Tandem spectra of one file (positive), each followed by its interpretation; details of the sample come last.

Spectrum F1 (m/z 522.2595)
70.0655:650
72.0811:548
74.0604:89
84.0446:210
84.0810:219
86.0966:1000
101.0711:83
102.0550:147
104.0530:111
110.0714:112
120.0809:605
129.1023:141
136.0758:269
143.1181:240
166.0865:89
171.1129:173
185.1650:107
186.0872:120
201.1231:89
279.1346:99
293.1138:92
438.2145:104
By mass alone: 102.0550 C4H8NO2+, 101.0711 C4H9N2O+, 86.0966 C5H12N+, 84.0810 C5H10N+, 84.0446 C4H6NO+, 74.0604 C3H8NO+, 72.0811 C4H10N+, 70.0655 C4H8N+. Commonly read as 86.0966 (leucine or isoleucine immonium), 84.0810 (lysine or pipecolate immonium), 84.0446 (glutamate or glutamine fragment), though other structures fit. RT = 123 s

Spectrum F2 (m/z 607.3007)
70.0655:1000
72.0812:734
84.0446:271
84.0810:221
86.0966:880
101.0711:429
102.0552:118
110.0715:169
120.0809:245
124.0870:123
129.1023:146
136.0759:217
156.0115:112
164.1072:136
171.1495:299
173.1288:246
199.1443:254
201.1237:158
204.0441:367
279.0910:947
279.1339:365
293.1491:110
By mass alone: 102.0552 C4H8NO2+, 101.0711 C4H9N2O+, 86.0966 C5H12N+, 84.0810 C5H10N+, 84.0446 C4H6NO+, 72.0812 C4H10N+, 70.0655 C4H8N+. Commonly read as 86.0966 (leucine or isoleucine immonium), 84.0810 (lysine or pipecolate immonium), 84.0446 (glutamate or glutamine fragment), though other structures fit. RT = 125 s

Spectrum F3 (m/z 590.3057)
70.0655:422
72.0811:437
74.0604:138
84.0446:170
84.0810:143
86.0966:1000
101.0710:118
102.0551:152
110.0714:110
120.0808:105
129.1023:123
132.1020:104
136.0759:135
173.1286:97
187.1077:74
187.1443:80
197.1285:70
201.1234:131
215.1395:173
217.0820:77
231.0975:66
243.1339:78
By mass alone: 102.0551 C4H8NO2+, 101.0710 C4H9N2O+, 86.0966 C5H12N+, 84.0810 C5H10N+, 84.0446 C4H6NO+, 74.0604 C3H8NO+, 72.0811 C4H10N+, 70.0655 C4H8N+. Commonly read as 86.0966 (leucine or isoleucine immonium), 84.0446 (glutamate or glutamine fragment), 70.0655 (proline immonium), though other structures fit. RT = 127 s

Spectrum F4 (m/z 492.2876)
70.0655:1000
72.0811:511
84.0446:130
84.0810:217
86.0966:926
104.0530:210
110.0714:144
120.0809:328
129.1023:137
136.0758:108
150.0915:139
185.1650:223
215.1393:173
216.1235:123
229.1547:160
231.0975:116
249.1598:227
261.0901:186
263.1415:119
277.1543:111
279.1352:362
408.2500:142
By mass alone: 86.0966 C5H12N+, 84.0810 C5H10N+, 84.0446 C4H6NO+, 72.0811 C4H10N+, 70.0655 C4H8N+. Commonly read as 86.0966 (leucine or isoleucine immonium), 84.0810 (lysine or pipecolate immonium), 70.0655 (proline immonium), though other structures fit. RT = 129 s

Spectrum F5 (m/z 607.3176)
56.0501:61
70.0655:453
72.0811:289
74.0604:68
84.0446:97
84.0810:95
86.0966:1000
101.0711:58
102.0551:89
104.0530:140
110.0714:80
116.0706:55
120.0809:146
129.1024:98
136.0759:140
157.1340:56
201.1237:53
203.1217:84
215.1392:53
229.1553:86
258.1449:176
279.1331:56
By mass alone: 157.1340 C8H17N2O+, 116.0706 C5H10NO2+, 102.0551 C4H8NO2+, 101.0711 C4H9N2O+, 86.0966 C5H12N+, 84.0810 C5H10N+, 84.0446 C4H6NO+, 74.0604 C3H8NO+, 72.0811 C4H10N+, 70.0655 C4H8N+, 56.0501 C3H6N+. Commonly read as 86.0966 (leucine or isoleucine immonium), 70.0655 (proline immonium), though other structures fit. RT = 132 s

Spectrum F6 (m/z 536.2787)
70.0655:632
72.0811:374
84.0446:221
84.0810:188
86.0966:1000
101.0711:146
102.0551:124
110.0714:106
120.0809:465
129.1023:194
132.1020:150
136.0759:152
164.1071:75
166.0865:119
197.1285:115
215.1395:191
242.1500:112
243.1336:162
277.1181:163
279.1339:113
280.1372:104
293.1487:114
By mass alone: 102.0551 C4H8NO2+, 101.0711 C4H9N2O+, 86.0966 C5H12N+, 84.0810 C5H10N+, 84.0446 C4H6NO+, 72.0811 C4H10N+, 70.0655 C4H8N+. Commonly read as 86.0966 (leucine or isoleucine immonium), 84.0810 (lysine or pipecolate immonium), 84.0446 (glutamate or glutamine fragment), though other structures fit. RT = 134 s

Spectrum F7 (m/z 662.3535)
70.0655:1000 C4H8N+
72.0811:781 C4H10N+
84.0446:148 C4H6NO+
86.0966:761 C5H12N+
101.0711:180 C4H9N2O+
129.1023:406
182.1290:274 C9H16N3O+
183.1131:300 C9H15N2O2+
187.1442:119 C9H19N2O2+
200.1397:278 C9H18N3O2+
210.1241:103 C10H16N3O2+
211.1082:207 C10H15N2O3+
215.1394:351 C10H19N2O3+
228.1346:292 C10H18N3O3+
267.1451:243
279.1338:569 C14H19N2O4+
285.1555:336
338.2187:133
339.2016:141
356.2301:125
366.2139:165
384.2276:228 C22H30N3O3+
Ion C31H48N7O9+, likely [M+H]+ of C31H47N7O9; structure open. RT = 135 s.
Ranked candidates for C31H47N7O9 [M+H]+: 0.19 CC(C)C(NC(=O)C(N)CCC(N)=O)C(=O)NCC(=O)NC(C(=O)N1CCCC1C(=O)NC(Cc1ccc(O)cc1)C(=O)O)C(C)C (in silico); 0.81 not listed

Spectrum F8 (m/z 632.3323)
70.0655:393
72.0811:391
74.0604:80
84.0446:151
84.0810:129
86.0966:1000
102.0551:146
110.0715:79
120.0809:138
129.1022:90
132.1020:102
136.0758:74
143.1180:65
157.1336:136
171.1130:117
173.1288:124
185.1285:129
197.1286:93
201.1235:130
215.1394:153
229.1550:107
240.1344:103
By mass alone: 102.0551 C4H8NO2+, 86.0966 C5H12N+, 84.0810 C5H10N+, 84.0446 C4H6NO+, 74.0604 C3H8NO+, 72.0811 C4H10N+, 70.0655 C4H8N+. Commonly read as 86.0966 (leucine or isoleucine immonium), 84.0446 (glutamate or glutamine fragment), 70.0655 (proline immonium), though other structures fit. RT = 135 s

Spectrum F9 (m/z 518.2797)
70.0655:593 C4H8N+
72.0812:356 C4H10N+
74.0604:130 C3H8NO+
84.0446:112 C4H6NO+
84.0810:156 C5H10N+
86.0966:1000 C5H12N+
87.0554:62 C3H7N2O+
87.0999:68
102.0550:92 C4H8NO2+
110.0714:152 C5H8N3+
116.0708:64 C5H10NO2+
120.0809:161
129.1024:119
132.1021:105 C6H14NO2+
136.0759:147 C8H10NO+
143.1180:157 C7H15N2O+
157.1340:64 C8H17N2O+
171.1130:64 C8H15N2O2+
173.1287:143 C8H17N2O2+
187.1444:123 C9H19N2O2+
201.1236:143 C9H17N2O3+
215.1395:210 C10H19N2O3+
Best ion formula, uncertain: C22H40N5O9+. This spectrum alone may not be enough to confirm it. RT = 136 s

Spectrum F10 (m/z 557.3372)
70.0655:542 C4H8N+
72.0812:297 C4H10N+
74.0604:65 C3H8NO+
84.0446:75 C4H6NO+
84.0810:109 C5H10N+
86.0966:1000 C5H12N+
87.1000:43
102.0551:61 C4H8NO2+
110.0714:72 C5H8N3+
116.0707:62 C5H10NO2+
120.0809:478
121.0842:43
129.1024:89
132.1021:63 C6H14NO2+
136.0759:144 C8H10NO+
166.0865:106 C9H12NO2+
201.1233:51 C9H17N2O3+
213.1236:118 C10H17N2O3+
215.1395:54 C10H19N2O3+
229.1549:176 C11H21N2O3+
244.1293:42 C10H18N3O4+
279.1702:262 C15H23N2O3+
Best ion formula, uncertain: C30H45N4O6+. A better scan would help confirm this. RT = 137 s.
Ranked candidates for C15H22N2O3 [2M+H]+: 0.22 H-Leu-Phe-OH, CC(C)CC(N)C(=O)NC(Cc1ccccc1)C(=O)O; 0.08 H-Phe-Leu-OH, CC(C)CC(NC(=O)C(N)Cc1ccccc1)C(=O)O; 0.05 H-Ile-Phe, CCC(C)C(N)C(=O)NC(Cc1ccccc1)C(=O)O; 0.04 Phenylalanylisoleucine, CCC(C)C(NC(=O)C(N)Cc1ccccc1)C(=O)O; 0.61 not listed

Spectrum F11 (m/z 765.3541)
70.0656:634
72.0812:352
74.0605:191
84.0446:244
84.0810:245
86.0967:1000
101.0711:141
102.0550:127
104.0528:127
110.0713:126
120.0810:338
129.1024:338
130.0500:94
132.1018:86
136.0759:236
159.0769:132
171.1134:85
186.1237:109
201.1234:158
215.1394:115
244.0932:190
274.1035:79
By mass alone: 130.0500 C5H8NO3+, 102.0550 C4H8NO2+, 101.0711 C4H9N2O+, 86.0967 C5H12N+, 84.0810 C5H10N+, 84.0446 C4H6NO+, 74.0605 C3H8NO+, 72.0812 C4H10N+, 70.0656 C4H8N+. Commonly read as 86.0967 (leucine or isoleucine immonium), 84.0810 (lysine or pipecolate immonium), 84.0446 (glutamate or glutamine fragment), though other structures fit. RT = 137 s

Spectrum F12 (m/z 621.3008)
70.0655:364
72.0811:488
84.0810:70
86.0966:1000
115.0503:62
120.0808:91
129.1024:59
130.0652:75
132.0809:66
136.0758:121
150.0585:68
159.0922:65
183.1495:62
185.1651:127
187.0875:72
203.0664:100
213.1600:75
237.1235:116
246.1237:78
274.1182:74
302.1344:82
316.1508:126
By mass alone: 132.0809 C9H10N+, 130.0652 C9H8N+, 115.0503 C4H7N2O2+, 86.0966 C5H12N+, 84.0810 C5H10N+, 72.0811 C4H10N+, 70.0655 C4H8N+. Commonly read as 86.0966 (leucine or isoleucine immonium), 70.0655 (proline immonium), though other structures fit. RT = 138 s

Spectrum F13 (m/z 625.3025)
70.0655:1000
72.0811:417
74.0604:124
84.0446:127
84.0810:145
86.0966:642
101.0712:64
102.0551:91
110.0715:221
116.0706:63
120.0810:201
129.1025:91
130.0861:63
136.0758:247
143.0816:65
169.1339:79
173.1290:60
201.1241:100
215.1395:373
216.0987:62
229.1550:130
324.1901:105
By mass alone: 143.0816 C6H11N2O2+, 116.0706 C5H10NO2+, 102.0551 C4H8NO2+, 101.0712 C4H9N2O+, 86.0966 C5H12N+, 84.0810 C5H10N+, 84.0446 C4H6NO+, 74.0604 C3H8NO+, 72.0811 C4H10N+, 70.0655 C4H8N+. Commonly read as 86.0966 (leucine or isoleucine immonium), 70.0655 (proline immonium), though other structures fit. RT = 139 s

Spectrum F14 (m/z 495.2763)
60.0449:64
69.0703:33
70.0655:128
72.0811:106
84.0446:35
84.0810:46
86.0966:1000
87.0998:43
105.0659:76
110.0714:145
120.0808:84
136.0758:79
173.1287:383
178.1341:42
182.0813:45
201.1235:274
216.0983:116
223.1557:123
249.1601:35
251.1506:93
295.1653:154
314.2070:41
By mass alone: 105.0659 C3H9N2O2+, 86.0966 C5H12N+, 72.0811 C4H10N+, 70.0655 C4H8N+, 60.0449 C2H6NO+. Commonly read as 86.0966 (leucine or isoleucine immonium), though other structures fit. RT = 141 s

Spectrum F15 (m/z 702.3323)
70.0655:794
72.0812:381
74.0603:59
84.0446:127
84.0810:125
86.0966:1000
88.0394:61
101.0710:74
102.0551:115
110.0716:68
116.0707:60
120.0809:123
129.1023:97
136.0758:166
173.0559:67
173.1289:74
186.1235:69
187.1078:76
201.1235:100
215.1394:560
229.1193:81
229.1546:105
By mass alone: 116.0707 C5H10NO2+, 102.0551 C4H8NO2+, 101.0710 C4H9N2O+, 88.0394 C3H6NO2+, 86.0966 C5H12N+, 84.0810 C5H10N+, 84.0446 C4H6NO+, 74.0603 C3H8NO+, 72.0812 C4H10N+, 70.0655 C4H8N+. Commonly read as 86.0966 (leucine or isoleucine immonium), 70.0655 (proline immonium), though other structures fit. RT = 141 s

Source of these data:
Organism: Mus musculus
Mass spectrometer: QExactive
This injection: time: 2 weeks; strain: DBA/2J; material: feces
Dataset: Mouse Paroxetine administration
Keywords: fecal metabolome, paroxetine, mouse
